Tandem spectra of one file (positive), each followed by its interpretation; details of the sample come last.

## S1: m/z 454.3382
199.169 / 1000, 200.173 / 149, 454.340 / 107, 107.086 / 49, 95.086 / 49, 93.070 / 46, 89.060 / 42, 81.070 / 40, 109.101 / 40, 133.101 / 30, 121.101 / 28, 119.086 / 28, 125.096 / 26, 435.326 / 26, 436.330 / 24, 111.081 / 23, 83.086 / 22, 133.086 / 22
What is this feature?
Main product ions: 199.169 C12H23O2+, 107.086 C8H11+, 95.086 C7H11+, 93.070 C7H9+. Tentatively CCCCCCCCCC(=O)OCCOCCOCCOCCOCCOCCO (C22H44O8, [M+NH4]+). Class: Fatty Acyls. Estimated probability 0.52. RT 5.1 min.
Structure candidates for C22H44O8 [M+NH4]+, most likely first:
  CCCCCCCCCC(=O)OCCOCCOCCOCCOCCOCCO (52%)
  something else (48%)

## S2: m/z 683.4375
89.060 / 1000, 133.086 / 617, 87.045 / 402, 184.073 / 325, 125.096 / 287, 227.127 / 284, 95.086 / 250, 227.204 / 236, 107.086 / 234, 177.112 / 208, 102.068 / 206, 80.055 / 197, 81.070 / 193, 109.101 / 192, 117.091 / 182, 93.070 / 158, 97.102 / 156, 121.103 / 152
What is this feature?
Low-mass fragments fit 133.086 C6H13O3+, 107.086 C8H11+, 95.086 C7H11+, 89.060 C4H9O2+, 87.045 C4H7O2+. Commonly read as 133.086 (polyethylene glycol unit), 89.060 (polyethylene glycol unit), though other structures fit. Formula: undetermined. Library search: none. RT 5.2 min.

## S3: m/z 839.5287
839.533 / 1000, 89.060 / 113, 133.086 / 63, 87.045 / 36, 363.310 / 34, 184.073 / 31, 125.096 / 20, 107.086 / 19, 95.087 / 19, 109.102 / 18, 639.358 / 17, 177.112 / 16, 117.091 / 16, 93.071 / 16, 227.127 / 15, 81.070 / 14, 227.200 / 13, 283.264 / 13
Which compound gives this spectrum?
Low-mass fragments fit 133.086 C6H13O3+, 109.102 C8H13+, 107.086 C8H11+, 89.060 C4H9O2+, 87.045 C4H7O2+. Commonly read as 133.086 (polyethylene glycol unit), 89.060 (polyethylene glycol unit), though other structures fit. Formula: undetermined. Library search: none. RT 5.3 min.

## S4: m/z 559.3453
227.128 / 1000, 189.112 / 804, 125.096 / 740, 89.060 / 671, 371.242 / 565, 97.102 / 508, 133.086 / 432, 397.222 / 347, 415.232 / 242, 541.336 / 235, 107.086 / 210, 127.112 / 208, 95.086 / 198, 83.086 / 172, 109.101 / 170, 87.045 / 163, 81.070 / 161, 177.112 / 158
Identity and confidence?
Precursor loses H2O to 541.336. Fragments: 227.128 C12H19O4+, 189.112 C9H17O4+, 89.060 C4H9O2+. Ion formula probably C29H51O10+. RT 5.4 min.

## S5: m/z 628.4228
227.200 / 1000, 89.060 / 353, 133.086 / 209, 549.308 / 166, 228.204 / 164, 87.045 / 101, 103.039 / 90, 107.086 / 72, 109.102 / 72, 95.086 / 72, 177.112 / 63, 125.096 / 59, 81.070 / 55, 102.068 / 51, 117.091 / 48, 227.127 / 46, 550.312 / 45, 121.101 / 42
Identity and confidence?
Low-mass fragments fit 133.086 C6H13O3+, 107.086 C8H11+, 103.039 C4H7O3+, 89.060 C4H9O2+, 87.045 C4H7O2+. Commonly read as 133.086 (polyethylene glycol unit), 89.060 (polyethylene glycol unit), though other structures fit. Formula: undetermined. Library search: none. RT 5.4 min.

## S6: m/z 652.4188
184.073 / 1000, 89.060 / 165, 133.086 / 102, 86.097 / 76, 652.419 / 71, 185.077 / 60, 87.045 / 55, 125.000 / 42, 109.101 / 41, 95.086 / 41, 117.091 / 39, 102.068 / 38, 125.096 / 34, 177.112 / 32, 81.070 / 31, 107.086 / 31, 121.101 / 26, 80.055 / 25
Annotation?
Main product ions: 184.073 C5H15NO4P+, 133.086 C6H13O3+, 125.000 C2H6O4P+, 89.060 C4H9O2+, 87.045 C4H7O2+, 86.097 C5H12N+. Ion formula probably C32H63NO10P+. Class: Glycerophospholipids. Estimated probability 0.89. RT 5.4 min.

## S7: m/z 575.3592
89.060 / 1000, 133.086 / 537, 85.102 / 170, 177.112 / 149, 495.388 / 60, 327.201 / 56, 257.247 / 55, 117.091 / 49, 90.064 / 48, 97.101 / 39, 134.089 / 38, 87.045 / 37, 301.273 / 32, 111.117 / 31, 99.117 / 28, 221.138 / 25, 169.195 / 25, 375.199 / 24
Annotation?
Low-mass fragments fit 133.086 C6H13O3+, 89.060 C4H9O2+, 85.102 C6H13+. Commonly read as 133.086 (polyethylene glycol unit), 89.060 (polyethylene glycol unit), though other structures fit. Tentative formulas, best first: C33H51O8+ (80% of fragment height). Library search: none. RT 5.4 min.

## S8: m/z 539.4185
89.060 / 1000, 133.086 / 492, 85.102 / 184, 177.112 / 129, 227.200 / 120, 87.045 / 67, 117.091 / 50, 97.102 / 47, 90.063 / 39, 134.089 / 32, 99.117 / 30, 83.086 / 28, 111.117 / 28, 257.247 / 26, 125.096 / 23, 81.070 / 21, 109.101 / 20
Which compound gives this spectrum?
Low-mass fragments fit 133.086 C6H13O3+, 117.091 C6H13O2+, 89.060 C4H9O2+, 87.045 C4H7O2+, 85.102 C6H13+. Commonly read as 133.086 (polyethylene glycol unit), 89.060 (polyethylene glycol unit), though other structures fit. Tentative formulas, best first: C27H60N2O6P+ (91% of fragment height). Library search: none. RT 5.4 min.

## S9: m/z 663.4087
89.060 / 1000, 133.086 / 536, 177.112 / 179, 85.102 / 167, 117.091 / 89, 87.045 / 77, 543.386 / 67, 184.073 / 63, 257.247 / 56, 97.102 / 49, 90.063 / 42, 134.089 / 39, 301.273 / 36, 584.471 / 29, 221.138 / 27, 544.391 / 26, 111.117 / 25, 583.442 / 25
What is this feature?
Tentative formulas, best first: C30H64O13P+ (83% of fragment height). Top candidate: [M+H]+ of C30H63O13P. Under C30H64O13P+: main product ions: 133.086 C6H13O3+, 89.060 C4H9O2+. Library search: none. RT 5.5 min.

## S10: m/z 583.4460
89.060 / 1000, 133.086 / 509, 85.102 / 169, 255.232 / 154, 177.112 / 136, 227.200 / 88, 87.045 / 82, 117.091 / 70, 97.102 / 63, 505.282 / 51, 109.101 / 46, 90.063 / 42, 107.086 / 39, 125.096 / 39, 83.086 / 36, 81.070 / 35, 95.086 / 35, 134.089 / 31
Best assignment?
Low-mass fragments fit 133.086 C6H13O3+, 117.091 C6H13O2+, 89.060 C4H9O2+, 87.045 C4H7O2+, 85.102 C6H13+. Commonly read as 133.086 (polyethylene glycol unit), 89.060 (polyethylene glycol unit), though other structures fit. Formula: undetermined. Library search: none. RT 5.5 min.

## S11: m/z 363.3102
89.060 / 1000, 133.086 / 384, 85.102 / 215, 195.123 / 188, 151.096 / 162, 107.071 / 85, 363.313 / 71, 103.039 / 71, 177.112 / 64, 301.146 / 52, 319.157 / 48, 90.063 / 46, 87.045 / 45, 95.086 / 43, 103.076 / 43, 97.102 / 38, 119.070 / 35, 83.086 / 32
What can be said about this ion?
Assigned ions: 195.123 C8H19O5+, 151.096 C6H15O4+, 107.071 C4H11O3+, 103.039 C4H7O3+, 87.045 C4H7O2+, 85.102 C6H13+. [M+H]+ of C20H42O5; a weak lead is 3,6,9,12-Tetraoxatetracosan-1-ol, CCCCCCCCCCCCOCCOCCOCCOCCO or something close to it. Class: Organooxygen compounds. Estimated probability 0.57. RT 5.6 min.
Structure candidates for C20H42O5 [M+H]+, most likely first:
  3,6,9,12-Tetraoxatetracosan-1-ol, CCCCCCCCCCCCOCCOCCOCCOCCO (30%)
  2-[2-[2-[2-(3-methylundecoxy)ethoxy]ethoxy]ethoxy]ethanol, CCCCCCCCC(C)CCOCCOCCOCCOCCO (3%)
  something else (67%)

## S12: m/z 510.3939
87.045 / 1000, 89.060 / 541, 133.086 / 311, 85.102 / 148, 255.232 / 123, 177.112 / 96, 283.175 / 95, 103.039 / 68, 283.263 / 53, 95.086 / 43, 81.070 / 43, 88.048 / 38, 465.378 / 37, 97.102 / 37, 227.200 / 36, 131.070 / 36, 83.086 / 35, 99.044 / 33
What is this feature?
Low-mass fragments fit 133.086 C6H13O3+, 103.039 C4H7O3+, 89.060 C4H9O2+, 87.045 C4H7O2+, 85.102 C6H13+. Commonly read as 133.086 (polyethylene glycol unit), 89.060 (polyethylene glycol unit), though other structures fit. Formula: undetermined. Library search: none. RT 5.8 min.

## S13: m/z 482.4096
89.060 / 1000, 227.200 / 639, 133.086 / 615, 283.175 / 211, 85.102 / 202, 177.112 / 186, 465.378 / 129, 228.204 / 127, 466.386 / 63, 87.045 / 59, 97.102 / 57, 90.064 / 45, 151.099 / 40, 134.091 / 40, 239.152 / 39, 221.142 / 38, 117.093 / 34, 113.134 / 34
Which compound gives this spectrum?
Low-mass fragments fit 133.086 C6H13O3+, 97.102 C7H13+, 89.060 C4H9O2+, 87.045 C4H7O2+, 85.102 C6H13+. Commonly read as 133.086 (polyethylene glycol unit), 89.060 (polyethylene glycol unit), though other structures fit. Formula: undetermined. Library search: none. RT 6.2 min.

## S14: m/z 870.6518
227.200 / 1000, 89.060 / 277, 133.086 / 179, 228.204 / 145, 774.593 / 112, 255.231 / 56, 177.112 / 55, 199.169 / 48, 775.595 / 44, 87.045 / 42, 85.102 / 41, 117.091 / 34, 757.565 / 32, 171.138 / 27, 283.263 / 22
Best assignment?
Low-mass fragments fit 133.086 C6H13O3+, 89.060 C4H9O2+. Commonly read as 133.086 (polyethylene glycol unit), 89.060 (polyethylene glycol unit), though other structures fit. Formula: undetermined. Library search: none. RT 6.3 min.

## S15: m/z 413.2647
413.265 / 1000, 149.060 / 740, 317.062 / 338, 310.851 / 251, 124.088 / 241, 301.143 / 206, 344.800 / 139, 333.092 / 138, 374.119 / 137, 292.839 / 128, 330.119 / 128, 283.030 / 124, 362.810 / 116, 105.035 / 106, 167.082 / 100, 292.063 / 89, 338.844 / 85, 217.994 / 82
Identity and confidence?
Ion formula probably C24H38NaO4+. This scan alone may not settle the call. RT 7.9 min.

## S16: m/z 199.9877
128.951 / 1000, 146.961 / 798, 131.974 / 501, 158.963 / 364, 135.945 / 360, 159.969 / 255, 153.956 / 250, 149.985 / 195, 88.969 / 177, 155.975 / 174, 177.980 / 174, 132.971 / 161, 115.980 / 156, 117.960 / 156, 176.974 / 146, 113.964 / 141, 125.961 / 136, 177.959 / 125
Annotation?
Likely inorganic or metal-containing ion. Estimated probability 0.80. RT 7.9 min.

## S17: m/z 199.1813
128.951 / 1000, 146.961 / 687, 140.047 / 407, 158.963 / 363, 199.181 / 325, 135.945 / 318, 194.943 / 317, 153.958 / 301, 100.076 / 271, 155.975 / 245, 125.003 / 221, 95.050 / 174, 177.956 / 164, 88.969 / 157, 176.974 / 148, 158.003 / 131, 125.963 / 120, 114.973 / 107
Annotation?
Ion formula probably C11H23N2O+. This spectrum alone may not be enough to confirm it. Some main peaks are unassigned, so the spectrum may be mixed. RT 9.0 min.

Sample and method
Sample origin: Homo sapiens
MS platform: Q Exactive
Material: skin swab
Project: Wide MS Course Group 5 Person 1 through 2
